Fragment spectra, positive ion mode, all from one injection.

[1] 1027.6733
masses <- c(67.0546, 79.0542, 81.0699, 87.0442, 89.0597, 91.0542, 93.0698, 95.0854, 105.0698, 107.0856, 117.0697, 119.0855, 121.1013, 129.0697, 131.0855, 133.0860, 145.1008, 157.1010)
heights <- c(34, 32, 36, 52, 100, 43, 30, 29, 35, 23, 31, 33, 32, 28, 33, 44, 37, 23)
ion <- c("C5H7+", "C6H7+", "C6H9+", "C4H7O2+", "C4H9O2+", "C7H7+", "C7H9+", "C7H11+", "C8H9+", "C8H11+", "C9H9+", "C9H11+", "C9H13+", "C10H9+", "C10H11+", NA, "C11H13+", "C12H13+")
Interpretation: C50H100NaO19+; most likely C50H100O19 as [M+Na]+. No structure assigned. Another ion of the same compound would help confirm this. Retention 462 s.

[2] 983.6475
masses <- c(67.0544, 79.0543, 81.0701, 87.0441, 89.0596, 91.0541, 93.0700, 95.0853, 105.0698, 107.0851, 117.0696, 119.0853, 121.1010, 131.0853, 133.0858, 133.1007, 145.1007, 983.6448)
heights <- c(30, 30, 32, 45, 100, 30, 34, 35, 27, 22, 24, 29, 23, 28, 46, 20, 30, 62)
ion <- c("C5H7+", "C6H7+", "C6H9+", "C4H7O2+", "C4H9O2+", "C7H7+", "C7H9+", "C7H11+", "C8H9+", "C8H11+", "C9H9+", "C9H11+", "C9H13+", "C10H11+", NA, NA, "C11H13+", "precursor")
Interpretation: C48H96NaO18+; most likely C48H96O18 as [M+Na]+. No structure assigned. Another ion of the same compound would help confirm this. Retention 463 s.

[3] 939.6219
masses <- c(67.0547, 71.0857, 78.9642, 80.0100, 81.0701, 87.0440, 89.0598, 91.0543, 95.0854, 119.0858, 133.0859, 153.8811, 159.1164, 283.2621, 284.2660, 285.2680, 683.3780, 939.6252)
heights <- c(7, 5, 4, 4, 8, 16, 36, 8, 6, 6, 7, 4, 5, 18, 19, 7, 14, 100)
ion <- c("C5H7+", "C5H11+", NA, NA, "C6H9+", "C4H7O2+", "C4H9O2+", "C7H7+", "C7H11+", "C9H11+", NA, NA, "C12H15+", "C18H35O2+", NA, NA, "C30H60NaO15+", "precursor")
Interpretation: [M+Na]+ of C46H92O17; a weak lead is CCCCCCCCCCCCCCCC(=O)OCCOCCOCCOCCOCCOCCOCCOCCOCCOCCOCCOCCOCCOCCOCCO or something close to it. Class: Fatty Acyls. Another ion of the same compound would help confirm this. Retention 464 s.

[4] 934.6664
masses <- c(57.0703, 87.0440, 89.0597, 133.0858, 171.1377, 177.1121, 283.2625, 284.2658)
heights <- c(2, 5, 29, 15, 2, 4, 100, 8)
ion <- c(NA, "C4H7O2+", "C4H9O2+", NA, NA, NA, "C18H35O2+", NA)
Interpretation: Likely CCCCCCCCCCCCCCCC(=O)OCCOCCOCCOCCOCCOCCOCCOCCOCCOCCOCCOCCOCCOCCOCCO or a close isomer (C46H92O17, [M+NH4]+). Class: Fatty Acyls. Retention 464 s.
Possible structures for C46H92O17 [M+NH4]+ (probability): CCCCCCCCCCCCCCCC(=O)OCCOCCOCCOCCOCCOCCOCCOCCOCCOCCOCCOCCOCCOCCOCCO (0.71); none of these (0.29)

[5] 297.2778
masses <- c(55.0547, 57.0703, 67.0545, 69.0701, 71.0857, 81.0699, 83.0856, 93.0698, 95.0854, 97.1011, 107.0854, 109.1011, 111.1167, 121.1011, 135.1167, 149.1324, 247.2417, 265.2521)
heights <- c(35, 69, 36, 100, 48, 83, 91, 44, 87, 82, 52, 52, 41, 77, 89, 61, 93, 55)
ion <- c("C4H7+", "C4H9+", "C5H7+", "C5H9+", "C5H11+", "C6H9+", "C6H11+", "C7H9+", "C7H11+", "C7H13+", "C8H11+ (loss of C11H26O2)", "C8H13+ (loss of C11H24O2)", "C8H15+ (loss of C11H22O2)", "C9H13+ (loss of C10H24O2)", "C10H15+ (loss of C9H22O2)", "C11H17+ (loss of C8H20O2)", "C18H31+ (loss of CH6O2)", "C18H33O+ (loss of CH4O)")
Interpretation: Tentatively the lipid FA 18:1 methyl ester (C19H36O2, [M+H]+). Retention 465 s.

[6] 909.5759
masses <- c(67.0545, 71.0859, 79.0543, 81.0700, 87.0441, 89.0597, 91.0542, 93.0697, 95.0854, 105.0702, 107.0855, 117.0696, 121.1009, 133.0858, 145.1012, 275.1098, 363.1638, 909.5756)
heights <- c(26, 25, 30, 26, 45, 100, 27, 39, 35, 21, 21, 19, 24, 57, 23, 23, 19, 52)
ion <- c("C5H7+", "C5H11+", "C6H7+", "C6H9+", "C4H7O2+", "C4H9O2+", "C7H7+", "C7H9+", "C7H11+", "C8H9+", "C8H11+", "C9H9+", "C9H13+", NA, "C11H13+", "C10H20NaO7+", NA, "precursor")
Interpretation: C44H86NaO17+; most likely C44H86O17 as [M+Na]+. No structure assigned. Another ion of the same compound would help confirm this. Retention 465 s.

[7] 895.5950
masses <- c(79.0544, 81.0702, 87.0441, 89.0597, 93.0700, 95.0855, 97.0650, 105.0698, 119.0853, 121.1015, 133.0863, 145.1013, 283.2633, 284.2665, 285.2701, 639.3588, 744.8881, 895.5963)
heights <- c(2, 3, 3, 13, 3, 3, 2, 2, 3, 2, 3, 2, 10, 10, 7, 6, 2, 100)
ion <- c("C6H7+", "C6H9+", "C4H7O2+", "C4H9O2+", "C7H9+", "C7H11+", "C6H9O+", "C8H9+", "C9H11+", "C9H13+", NA, "C11H13+", "C18H35O2+", NA, NA, "C28H56NaO14+", NA, "precursor")
Interpretation: [M+Na]+ of C44H88O16; a weak lead is CCCCCCCCCCCCCCCC(=O)OCCOCCOCCOCCOCCOCCOCCOCCOCCOCCOCCOCCOCCOCCO or something close to it. Another ion of the same compound would help confirm this. Retention 465 s.

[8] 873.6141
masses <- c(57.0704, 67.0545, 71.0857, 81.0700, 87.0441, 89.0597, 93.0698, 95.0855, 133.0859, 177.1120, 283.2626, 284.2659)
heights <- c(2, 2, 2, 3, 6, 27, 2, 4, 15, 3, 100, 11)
ion <- c(NA, NA, NA, NA, "C4H7O2+", "C4H9O2+", NA, NA, NA, NA, "C18H35O2+", NA)
Interpretation: [M+H]+ of C44H88O16; a weak lead is CCCCCCCCCCCCCCCC(=O)OCCOCCOCCOCCOCCOCCOCCOCCOCCOCCOCCOCCOCCOCCO or something close to it. Retention 466 s.
Possible structures for C44H88O16 [M+H]+ (probability): CCCCCCCCCCCCCCCC(=O)OCCOCCOCCOCCOCCOCCOCCOCCOCCOCCOCCOCCOCCOCCO (0.62); none of these (0.38)

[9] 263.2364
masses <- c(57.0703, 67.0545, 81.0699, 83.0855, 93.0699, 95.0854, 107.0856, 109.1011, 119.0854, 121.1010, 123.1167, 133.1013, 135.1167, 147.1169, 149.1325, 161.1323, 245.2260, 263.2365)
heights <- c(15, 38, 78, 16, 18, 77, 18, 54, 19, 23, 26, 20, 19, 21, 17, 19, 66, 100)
ion <- c("C4H9+", "C5H7+ (loss of C13H24O)", "C6H9+ (loss of C12H22O)", "C6H11+ (loss of C12H20O)", "C7H9+ (loss of C11H22O)", "C7H11+ (loss of C11H20O)", "C8H11+ (loss of C10H20O)", "C8H13+ (loss of C10H18O)", "C9H11+ (loss of C9H20O)", "C9H13+ (loss of C9H18O)", "C9H15+ (loss of C9H16O)", NA, "C10H15+ (loss of C8H16O)", "C11H15+ (loss of C7H16O)", "C11H17+ (loss of C7H14O)", "C12H17+ (loss of C6H14O)", "C18H29+ (loss of H2O)", "precursor")
Interpretation: The ion is C18H31O+. Class: Fatty Acyls. Retention 466 s.

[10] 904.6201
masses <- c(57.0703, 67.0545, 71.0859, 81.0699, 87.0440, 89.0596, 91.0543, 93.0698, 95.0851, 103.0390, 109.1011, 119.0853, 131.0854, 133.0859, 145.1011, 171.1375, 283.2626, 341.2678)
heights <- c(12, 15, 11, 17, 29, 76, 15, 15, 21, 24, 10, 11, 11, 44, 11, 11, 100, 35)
ion <- c("C4H9+", "C5H7+", "C5H11+", "C6H9+", "C4H7O2+", "C4H9O2+", "C7H7+", "C7H9+", "C7H11+", "C4H7O3+", "C8H13+", "C9H11+", "C10H11+", NA, "C11H13+", "C10H19O2+", "C18H35O2+", "C20H37O4+")
Interpretation: C44H90NO17+; most likely C44H86O17 as [M+NH4]+. No structure assigned. This scan alone may not settle the call. Retention 467 s.
Possible structures for C44H86O17 [M+NH4]+ (probability): CCCCCCCCCCCCCCCC(=O)OCCOCCOCCOCCOCCOCCOCCOCCOCCOCCOCCOCCOCCOCC(=O)O (in silico) (0.15); none of these (0.85)

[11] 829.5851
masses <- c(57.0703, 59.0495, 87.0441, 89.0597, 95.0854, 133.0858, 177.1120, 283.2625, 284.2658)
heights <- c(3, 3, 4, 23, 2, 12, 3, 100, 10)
ion <- c(NA, NA, "C4H7O2+", "C4H9O2+", NA, NA, NA, "C18H35O2+", NA)
Interpretation: [M+H]+ of C42H84O15; a weak lead is CCCCCCCCCCCCCCCC(=O)OCCOCCOCCOCCOCCOCCOCCOCCOCCOCCOCCOCCOCCO or something close to it. Retention 467 s.
Possible structures for C42H84O15 [M+H]+ (probability): CCCCCCCCCCCCCCCC(=O)OCCOCCOCCOCCOCCOCCOCCOCCOCCOCCOCCOCCOCCO (0.66); none of these (0.34)

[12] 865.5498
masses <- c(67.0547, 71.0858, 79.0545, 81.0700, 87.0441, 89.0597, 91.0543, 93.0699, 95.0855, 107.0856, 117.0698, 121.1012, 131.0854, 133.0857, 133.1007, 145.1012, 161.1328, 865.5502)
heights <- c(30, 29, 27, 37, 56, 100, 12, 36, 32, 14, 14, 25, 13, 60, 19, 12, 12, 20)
ion <- c("C5H7+", "C5H11+", "C6H7+", "C6H9+", "C4H7O2+", "C4H9O2+", "C7H7+", "C7H9+", "C7H11+", "C8H11+", "C9H9+", "C9H13+", "C10H11+", NA, NA, "C11H13+", "C12H17+", "precursor")
Interpretation: C42H82NaO16+; most likely C42H82O16 as [M+Na]+. No structure assigned. Class: Carboxylic acids and derivatives. Another ion of the same compound would help confirm this. Retention 468 s.

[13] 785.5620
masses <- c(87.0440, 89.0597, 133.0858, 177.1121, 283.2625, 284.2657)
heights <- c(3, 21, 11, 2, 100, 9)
ion <- c(NA, "C4H9O2+", NA, NA, "C18H35O2+", NA)
Interpretation: Likely CCCCCCCCCCCCCCCC(=O)OCCOCCOCCOCCOCCOCCOCCOCCOCCOCCOCCOCCO or a close isomer (C40H80O14, [M+H]+). Retention 468 s.
Possible structures for C40H80O14 [M+H]+ (probability): CCCCCCCCCCCCCCCC(=O)OCCOCCOCCOCCOCCOCCOCCOCCOCCOCCOCCOCCO (0.72); none of these (0.28)

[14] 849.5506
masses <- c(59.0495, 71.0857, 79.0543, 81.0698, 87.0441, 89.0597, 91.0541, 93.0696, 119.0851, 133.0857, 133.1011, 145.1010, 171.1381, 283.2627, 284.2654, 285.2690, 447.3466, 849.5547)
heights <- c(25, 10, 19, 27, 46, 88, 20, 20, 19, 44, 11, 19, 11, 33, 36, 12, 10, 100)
ion <- c("C3H7O+", "C5H11+", "C6H7+", "C6H9+", "C4H7O2+", "C4H9O2+", "C7H7+", "C7H9+", "C9H11+", NA, NA, "C11H13+", "C10H19O2+", "C18H35O2+", NA, NA, NA, "precursor")
Interpretation: [M+Na]+ of C42H82O15; a weak lead is CCCCCCCCCC(=O)OCCOCCOCCOCCOCCOCCOCCOCCOCCOCCOCCOCCOC(=O)CCCCCCC or something close to it. Another ion of the same compound would help confirm this. Retention 469 s.

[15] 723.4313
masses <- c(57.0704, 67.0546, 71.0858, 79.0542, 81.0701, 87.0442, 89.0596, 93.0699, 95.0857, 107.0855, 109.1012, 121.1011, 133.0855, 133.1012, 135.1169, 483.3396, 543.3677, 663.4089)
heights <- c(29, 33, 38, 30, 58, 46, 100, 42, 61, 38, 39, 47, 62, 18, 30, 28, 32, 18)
ion <- c("C4H9+", "C5H7+", "C5H11+", "C6H7+", "C6H9+", "C4H7O2+", "C4H9O2+", "C7H9+", "C7H11+", "C8H11+", "C8H13+", "C9H13+", NA, NA, "C10H15+", NA, "C33H51O6+ (loss of C6H12O6)", "C37H59O10+ (loss of C2H4O2)")
Interpretation: Ion formula probably C39H63O12+. This scan alone may not settle the call. Retention 470 s.

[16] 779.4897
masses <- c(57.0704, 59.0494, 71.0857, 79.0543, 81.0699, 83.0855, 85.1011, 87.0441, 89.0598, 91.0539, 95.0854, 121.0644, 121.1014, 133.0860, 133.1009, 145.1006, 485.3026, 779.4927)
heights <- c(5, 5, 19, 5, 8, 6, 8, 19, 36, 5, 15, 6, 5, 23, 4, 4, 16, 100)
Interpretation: Fragments with one fitting formula: 145.1006 C11H13+, 121.1014 C9H13+, 95.0854 C7H11+, 91.0539 C7H7+, 89.0598 C4H9O2+, 87.0441 C4H7O2+, 85.1011 C6H13+, 83.0855 C6H11+, 81.0699 C6H9+, 79.0543 C6H7+, 71.0857 C5H11+, 59.0494 C3H7O+, 57.0704 C4H9+. Often a marker: 89.0598 (polyethylene glycol unit); isomers are possible. Retention 470 s.

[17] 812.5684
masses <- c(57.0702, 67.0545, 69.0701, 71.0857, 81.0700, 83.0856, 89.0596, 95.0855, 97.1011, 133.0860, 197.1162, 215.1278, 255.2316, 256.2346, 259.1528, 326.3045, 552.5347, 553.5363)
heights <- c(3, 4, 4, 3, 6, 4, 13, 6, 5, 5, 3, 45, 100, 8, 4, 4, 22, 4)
ion <- c(NA, "C5H7+", "C5H9+", NA, "C6H9+", NA, "C4H9O2+", "C7H11+", "C7H13+", NA, NA, "C11H19O4+", "C16H31O2+", NA, "C13H23O5+", NA, "C35H70NO3+", NA)
Interpretation: Ion formula probably C41H82NO14+. This scan alone may not settle the call. Retention 471 s.

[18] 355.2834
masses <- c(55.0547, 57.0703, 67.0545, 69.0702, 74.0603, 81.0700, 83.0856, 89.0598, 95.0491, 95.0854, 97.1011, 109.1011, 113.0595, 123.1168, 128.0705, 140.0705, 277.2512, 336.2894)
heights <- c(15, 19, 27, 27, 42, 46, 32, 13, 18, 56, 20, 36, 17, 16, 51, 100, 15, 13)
ion <- c("C4H7+", "C4H9+", "C5H7+", "C5H9+", NA, "C6H9+", "C6H11+", NA, "C6H7O+", "C7H11+", "C7H13+", "C8H13+", "C6H9O2+", "C9H15+", NA, NA, "C19H33O+ (loss of C2H6O3)", NA)
Interpretation: C21H39O4+; most likely C21H38O4 as [M+H]+. No structure assigned. Retention 471 s.

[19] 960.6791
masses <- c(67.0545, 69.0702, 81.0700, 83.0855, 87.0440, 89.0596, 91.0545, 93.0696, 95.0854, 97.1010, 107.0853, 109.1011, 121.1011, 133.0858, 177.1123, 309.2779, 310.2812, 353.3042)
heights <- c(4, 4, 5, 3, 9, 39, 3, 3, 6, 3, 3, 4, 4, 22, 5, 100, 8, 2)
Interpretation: Fragments with one fitting formula: 95.0854 C7H11+, 89.0596 C4H9O2+, 87.0440 C4H7O2+. Often a marker: 89.0596 (polyethylene glycol unit); isomers are possible. Retention 471 s.

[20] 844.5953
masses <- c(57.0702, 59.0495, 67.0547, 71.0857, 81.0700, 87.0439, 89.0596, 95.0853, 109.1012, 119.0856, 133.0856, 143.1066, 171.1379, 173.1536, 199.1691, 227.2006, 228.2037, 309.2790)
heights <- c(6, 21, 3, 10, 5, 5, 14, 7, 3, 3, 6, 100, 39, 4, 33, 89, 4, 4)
ion <- c("C4H9+", "C3H7O+", NA, "C5H11+", "C6H9+", "C4H7O2+", "C4H9O2+", "C7H11+", NA, NA, NA, "C8H15O2+", "C10H19O2+", NA, "C12H23O2+", "C14H27O2+", NA, NA)
Interpretation: [M+NH4]+ of C42H82O15; a weak lead is CCCCCCCCCCCC(=O)OCCOCCOCCOCCOCCOCCOCCOCCOCCOCCOCCOCCOC(=O)CCCCC or something close to it. Retention 471 s.
Possible structures for C42H82O15 [M+NH4]+ (probability): CCCCCCCCCCCC(=O)OCCOCCOCCOCCOCCOCCOCCOCCOCCOCCOCCOCCOC(=O)CCCCC (0.60); none of these (0.40)

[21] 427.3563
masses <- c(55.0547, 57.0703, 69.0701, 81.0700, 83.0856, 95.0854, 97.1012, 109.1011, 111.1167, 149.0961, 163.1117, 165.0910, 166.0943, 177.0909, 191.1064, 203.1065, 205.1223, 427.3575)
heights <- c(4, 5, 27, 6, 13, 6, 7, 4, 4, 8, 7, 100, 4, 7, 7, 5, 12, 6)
ion <- c("C4H7+", "C4H9+", "C5H9+", "C6H9+", "C6H11+", "C7H11+", "C7H13+", "C8H13+", NA, "C10H13O+", "C11H15O+", "C10H13O2+", NA, "C11H13O2+", "C12H15O2+", "C13H15O2+", "C13H17O2+", "precursor")
Interpretation: C29H47O2+; most likely C29H46O2 as [M+H]+. No structure assigned. Class: Prenol lipids. Retention 472 s.
Possible structures for C29H46O2 [M+H]+ (probability): CC(C)=CCCC(C)=CCCC(C)CCCC1(C)CCc2c(C)c(O)c(C)c(C)c2O1 (0.49); none of these (0.51)

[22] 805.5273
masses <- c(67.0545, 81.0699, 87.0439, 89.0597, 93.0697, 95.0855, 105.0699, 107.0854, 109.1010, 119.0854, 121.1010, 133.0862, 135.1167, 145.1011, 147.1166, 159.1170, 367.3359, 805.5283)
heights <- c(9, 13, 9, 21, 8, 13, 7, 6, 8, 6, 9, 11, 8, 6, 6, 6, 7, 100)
ion <- c("C5H7+", "C6H9+", "C4H7O2+", "C4H9O2+", "C7H9+", "C7H11+", "C8H9+", "C8H11+", "C8H13+", "C9H11+", "C9H13+", NA, "C10H15+", "C11H13+", "C11H15+", "C12H15+", "C27H43+", "precursor")
Interpretation: Ion formula probably C40H78NaO14+. Another ion of the same compound would help confirm this. Retention 472 s.

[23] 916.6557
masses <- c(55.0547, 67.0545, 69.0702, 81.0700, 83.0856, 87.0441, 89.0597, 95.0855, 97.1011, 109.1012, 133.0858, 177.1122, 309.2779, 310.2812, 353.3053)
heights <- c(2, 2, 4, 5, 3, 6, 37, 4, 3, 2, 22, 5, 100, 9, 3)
ion <- c(NA, NA, NA, "C6H9+", NA, "C4H7O2+", "C4H9O2+", "C7H11+", NA, NA, NA, "C8H17O4+", "C20H37O2+", NA, NA)
Interpretation: Likely CCCCCCCCC=CCCCCCCCC(=O)OCCOCCOCCOCCOCCOCCOCCOCCOCCOCCOCCOCCOCCOCCO or a close isomer (C46H90O16, [M+NH4]+). Retention 472 s.
Possible structures for C46H90O16 [M+NH4]+ (probability): CCCCCCCCC=CCCCCCCCC(=O)OCCOCCOCCOCCOCCOCCOCCOCCOCCOCCOCCOCCOCCOCCO (0.74); none of these (0.26)

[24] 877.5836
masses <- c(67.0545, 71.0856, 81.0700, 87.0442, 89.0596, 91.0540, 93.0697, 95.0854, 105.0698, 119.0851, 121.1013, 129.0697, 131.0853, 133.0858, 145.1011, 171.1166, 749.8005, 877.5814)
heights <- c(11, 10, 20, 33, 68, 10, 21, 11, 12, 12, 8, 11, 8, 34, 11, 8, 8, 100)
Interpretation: Fragments with one fitting formula: 171.1166 C13H15+, 145.1011 C11H13+, 131.0853 C10H11+, 129.0697 C10H9+, 121.1013 C9H13+, 119.0851 C9H11+, 105.0698 C8H9+, 95.0854 C7H11+, 93.0697 C7H9+, 91.0540 C7H7+, 89.0596 C4H9O2+, 87.0442 C4H7O2+, 81.0700 C6H9+, 71.0856 C5H11+, 67.0545 C5H7+. Often a marker: 91.0540 (benzyl or tropylium), 89.0596 (polyethylene glycol unit); isomers are possible. Retention 474 s.

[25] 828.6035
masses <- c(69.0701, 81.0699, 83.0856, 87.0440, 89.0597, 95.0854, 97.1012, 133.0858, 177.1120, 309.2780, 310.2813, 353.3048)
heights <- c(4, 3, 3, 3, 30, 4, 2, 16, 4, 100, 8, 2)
ion <- c(NA, NA, NA, NA, "C4H9O2+", NA, NA, NA, NA, "C20H37O2+", NA, NA)
Interpretation: [M+NH4]+ of C42H82O14; a weak lead is CCCCCCCCC=CCCCCCCCC(=O)OCCOCCOCCOCCOCCOCCOCCOCCOCCOCCOCCOCCO or something close to it. Retention 475 s.
Possible structures for C42H82O14 [M+NH4]+ (probability): CCCCCCCCC=CCCCCCCCC(=O)OCCOCCOCCOCCOCCOCCOCCOCCOCCOCCOCCOCCO (0.69); none of these (0.31)

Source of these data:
Sample origin: Homo sapiens
Mass spectrometer: Q Exactive
Study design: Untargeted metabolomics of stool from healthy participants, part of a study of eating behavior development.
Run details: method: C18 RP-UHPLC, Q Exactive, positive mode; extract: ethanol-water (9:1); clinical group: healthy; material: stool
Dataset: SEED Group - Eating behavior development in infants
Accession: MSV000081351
